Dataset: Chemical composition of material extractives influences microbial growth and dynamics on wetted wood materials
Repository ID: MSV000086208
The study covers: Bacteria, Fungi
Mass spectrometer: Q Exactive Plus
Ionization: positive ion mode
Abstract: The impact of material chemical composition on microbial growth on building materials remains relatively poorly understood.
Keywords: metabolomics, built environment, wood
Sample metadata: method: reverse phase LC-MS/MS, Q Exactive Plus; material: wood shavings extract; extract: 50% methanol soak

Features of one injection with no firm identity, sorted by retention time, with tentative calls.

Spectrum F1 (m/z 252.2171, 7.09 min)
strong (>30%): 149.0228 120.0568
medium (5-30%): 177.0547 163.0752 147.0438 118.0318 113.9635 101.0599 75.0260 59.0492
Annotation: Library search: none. No formula scored well.

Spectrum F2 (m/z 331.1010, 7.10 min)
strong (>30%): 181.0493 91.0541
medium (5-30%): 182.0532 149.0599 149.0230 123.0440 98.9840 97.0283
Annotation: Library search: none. Candidate ion formulas, none certain: C13H16N4NaO5+ (score 0.10, explains 94%); C8H20N4O8P+ (score 0.09, explains 91%). Low-mass fragments fit 123.0440 C7H7O2+, 97.0283 C5H5O2+, 91.0541 C7H7+.

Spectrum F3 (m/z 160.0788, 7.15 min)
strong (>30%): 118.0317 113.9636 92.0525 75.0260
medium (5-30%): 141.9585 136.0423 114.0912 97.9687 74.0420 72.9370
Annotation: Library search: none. No formula scored well. Precursor loses C3H6 to 118.0317. Low-mass fragments fit 114.0912 C6H12NO+.

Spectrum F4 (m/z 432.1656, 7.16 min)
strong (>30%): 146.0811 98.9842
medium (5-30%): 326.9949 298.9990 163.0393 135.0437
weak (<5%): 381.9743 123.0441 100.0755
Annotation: Ion formula probably C22H26NO8+. A better scan would help confirm this.
Peak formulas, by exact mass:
100.0755 C5H10NO+
123.0441 C7H7O2+
135.0437 C8H7O2+
146.0811 C6H12NO3+
163.0393 C9H7O3+

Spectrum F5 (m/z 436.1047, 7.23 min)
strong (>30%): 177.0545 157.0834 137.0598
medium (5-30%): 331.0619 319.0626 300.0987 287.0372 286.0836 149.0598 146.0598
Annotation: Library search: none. No formula scored well. Low-mass fragments fit 137.0598 C8H9O2+.

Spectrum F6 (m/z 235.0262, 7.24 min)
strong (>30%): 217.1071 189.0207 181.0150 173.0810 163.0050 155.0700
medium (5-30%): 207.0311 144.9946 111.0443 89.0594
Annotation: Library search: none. No formula scored well. Precursor loses CO to 207.0311, CH2O2 to 189.0207, SO3 to 155.0700. Low-mass fragments fit 155.0700 C8H11O3+, 111.0443 C6H7O2+, 89.0594 C4H9O2+.

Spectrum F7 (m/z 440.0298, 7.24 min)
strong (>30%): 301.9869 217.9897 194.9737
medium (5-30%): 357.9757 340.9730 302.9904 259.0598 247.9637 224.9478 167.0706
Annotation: Likely inorganic or metal-containing ion.

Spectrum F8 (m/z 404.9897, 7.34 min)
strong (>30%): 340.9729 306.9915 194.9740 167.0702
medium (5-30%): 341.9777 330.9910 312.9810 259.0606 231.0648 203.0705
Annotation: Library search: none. Candidate ion formulas, none certain: C17H12Cl2NaO6+ (score 0.16, explains 76%). Precursor loses CH2O2 + H2O to 340.9729. Low-mass fragments fit 167.0702 C9H11O3+.
